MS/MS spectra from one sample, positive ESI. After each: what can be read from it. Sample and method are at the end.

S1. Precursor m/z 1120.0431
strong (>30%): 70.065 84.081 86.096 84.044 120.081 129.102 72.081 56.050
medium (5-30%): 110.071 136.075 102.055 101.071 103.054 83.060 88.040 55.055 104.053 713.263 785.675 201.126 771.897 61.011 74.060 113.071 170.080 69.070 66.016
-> Low-mass fragments fit 136.075 C8H10NO+, 129.102 C6H13N2O+, 120.081 C8H10N+, 113.071 C5H9N2O+, 110.071 C5H8N3+, 103.054 C8H7+, 102.055 C4H8NO2+, 101.071 C4H9N2O+, 88.040 C3H6NO2+, 86.096 C5H12N+, 84.081 C5H10N+, 84.044 C4H6NO+, 83.060 C4H7N2+, 74.060 C3H8NO+, 72.081 C4H10N+, 70.065 C4H8N+, 69.070 C5H9+, 56.050 C3H6N+, 55.055 C4H7+. Commonly read as 136.075 (tyrosine immonium), 120.081 (phenylalanine immonium), 110.071 (histidine immonium), though other structures fit. Formula: undetermined. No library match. Elutes at 5.3 min.

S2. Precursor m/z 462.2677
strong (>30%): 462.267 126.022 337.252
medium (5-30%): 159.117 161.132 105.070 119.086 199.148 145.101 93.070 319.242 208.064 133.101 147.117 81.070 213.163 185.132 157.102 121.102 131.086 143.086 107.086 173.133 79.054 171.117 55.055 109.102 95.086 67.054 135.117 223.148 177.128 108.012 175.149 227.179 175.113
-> Tentative composition C26H40NO4S+. Confidence 0.64. Elutes at 5.3 min.
Assigned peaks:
- 55.055: C4H7+
- 67.054: C5H7+
- 79.054: C6H7+
- 81.070: C6H9+
- 93.070: C7H9+
- 95.086: C7H11+
- 105.070: C8H9+
- 107.086: C8H11+
- 108.012: C2H6NO2S+
- 109.102: C8H13+
- 119.086: C9H11+
- 121.102: C9H13+
- 126.022: C2H8NO3S+
- 131.086: C10H11+
- 133.101: C10H13+
- 135.117: C10H15+
- 143.086: C11H11+
- 145.101: C11H13+
- 147.117: C11H15+
- 157.102: C12H13+
- 159.117: C12H15+
- 161.132: C12H17+
- 171.117: C13H15+
- 173.133: C13H17+
- 175.113: C12H15O+
- 175.149: C13H19+
- 177.128: C12H17O+
- 185.132: C14H17+
- 199.148: C15H19+
- 208.064: C7H14NO4S+
- 213.163: C16H21+
- 223.148: C17H19+
- 227.179: C17H23+
- 319.242: C24H31+
- 337.252: C24H33O+
- 462.267: C26H40NO4S+ precursor

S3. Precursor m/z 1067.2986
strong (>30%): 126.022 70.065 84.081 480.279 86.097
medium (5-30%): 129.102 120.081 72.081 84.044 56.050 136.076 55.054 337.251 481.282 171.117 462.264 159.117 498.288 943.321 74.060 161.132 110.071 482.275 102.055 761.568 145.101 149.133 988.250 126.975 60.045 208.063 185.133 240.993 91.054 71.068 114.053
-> Low-mass fragments fit 171.117 C13H15+, 161.132 C12H17+, 159.117 C12H15+, 149.133 C11H17+, 145.101 C11H13+, 136.076 C8H10NO+, 129.102 C6H13N2O+, 120.081 C8H10N+, 110.071 C5H8N3+, 102.055 C4H8NO2+, 91.054 C7H7+, 86.097 C5H12N+, 84.081 C5H10N+, 84.044 C4H6NO+, 74.060 C3H8NO+, 72.081 C4H10N+, 70.065 C4H8N+, 60.045 C2H6NO+, 56.050 C3H6N+, 55.054 C4H7+. Commonly read as 120.081 (phenylalanine immonium), 86.097 (leucine or isoleucine immonium), 84.081 (lysine or pipecolate immonium), though other structures fit. Formula: undetermined. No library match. Elutes at 5.3 min.

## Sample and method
Source: Mus musculus
Instrument: Q Exactive
Preparation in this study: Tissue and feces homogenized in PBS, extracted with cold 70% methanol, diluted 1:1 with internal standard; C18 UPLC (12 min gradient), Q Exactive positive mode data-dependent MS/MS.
Extract: 70% methanol
Material: ileum
Study: BAAT knockout mouse metabolome
